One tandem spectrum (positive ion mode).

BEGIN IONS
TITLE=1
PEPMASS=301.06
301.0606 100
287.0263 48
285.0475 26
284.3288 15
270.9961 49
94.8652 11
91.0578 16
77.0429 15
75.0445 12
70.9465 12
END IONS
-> Likely inorganic or metal-containing ion. This scan alone may not settle the call. (p = 0.78). Elutes at 0.0 min.

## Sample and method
Species: Penicillium brevicompactum
Acquired on: Q Exactive Plus
Preparation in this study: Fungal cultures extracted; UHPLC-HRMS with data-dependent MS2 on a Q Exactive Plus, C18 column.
Method: UHPLC-HRMS ddMS2 C18 Q Exactive Plus
Project: environmental fungi dataset 01
MassIVE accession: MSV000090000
